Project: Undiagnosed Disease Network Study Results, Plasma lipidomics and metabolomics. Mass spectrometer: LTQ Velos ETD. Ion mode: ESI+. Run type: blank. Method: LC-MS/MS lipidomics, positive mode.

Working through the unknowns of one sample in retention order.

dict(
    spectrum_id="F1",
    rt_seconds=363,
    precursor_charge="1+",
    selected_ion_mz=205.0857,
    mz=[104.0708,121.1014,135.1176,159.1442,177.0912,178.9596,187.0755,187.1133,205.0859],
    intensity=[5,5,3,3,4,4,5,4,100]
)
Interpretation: Mass differences fit H2O to 187.0755, CO to 177.0912. Best ion formula, uncertain: C12H13O3+.

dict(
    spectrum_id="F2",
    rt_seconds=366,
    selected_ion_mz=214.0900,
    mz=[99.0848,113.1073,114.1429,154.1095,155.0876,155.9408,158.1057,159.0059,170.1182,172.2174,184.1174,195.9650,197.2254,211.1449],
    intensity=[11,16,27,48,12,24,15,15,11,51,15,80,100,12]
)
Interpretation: Formula: undetermined. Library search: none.

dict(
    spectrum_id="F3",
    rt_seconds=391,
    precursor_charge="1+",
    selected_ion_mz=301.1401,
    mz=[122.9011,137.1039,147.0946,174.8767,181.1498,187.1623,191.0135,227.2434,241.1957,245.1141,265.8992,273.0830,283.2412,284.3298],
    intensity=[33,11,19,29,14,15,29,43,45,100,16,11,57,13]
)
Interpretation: Best ion formula, uncertain: C16H22NaO4+.

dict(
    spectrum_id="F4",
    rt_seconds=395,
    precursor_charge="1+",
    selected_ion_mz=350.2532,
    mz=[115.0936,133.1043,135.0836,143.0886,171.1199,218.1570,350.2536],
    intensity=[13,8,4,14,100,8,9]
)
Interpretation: Candidate ion formulas, none certain: C21H36NOS+ (score 0.33, explains 83%). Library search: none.

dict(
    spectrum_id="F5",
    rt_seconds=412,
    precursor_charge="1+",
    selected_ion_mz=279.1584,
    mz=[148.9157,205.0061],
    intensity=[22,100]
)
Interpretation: Ion formula C16H23O4+; adduct and structure open. A better scan would help confirm this. Some main peaks are unassigned, so the spectrum may be mixed.

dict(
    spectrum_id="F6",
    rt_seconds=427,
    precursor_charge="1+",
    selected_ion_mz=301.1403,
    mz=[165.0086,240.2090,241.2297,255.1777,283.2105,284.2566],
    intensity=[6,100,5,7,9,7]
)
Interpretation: Ion formula C16H22NaO4+; adduct and structure open. Another ion of the same compound would help confirm this.

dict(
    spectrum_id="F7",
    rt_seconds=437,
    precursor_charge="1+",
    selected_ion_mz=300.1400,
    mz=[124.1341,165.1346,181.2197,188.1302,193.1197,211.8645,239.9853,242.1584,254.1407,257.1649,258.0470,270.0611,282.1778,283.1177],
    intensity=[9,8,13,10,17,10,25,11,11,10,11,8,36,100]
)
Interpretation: Best ion formula, uncertain: C10H18N7O4+.

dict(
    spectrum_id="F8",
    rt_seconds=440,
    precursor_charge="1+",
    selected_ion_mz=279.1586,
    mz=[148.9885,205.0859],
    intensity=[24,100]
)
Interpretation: Likely formula C16H22O4 ([M+H]+, ion C16H23O4+). (p = 0.79)
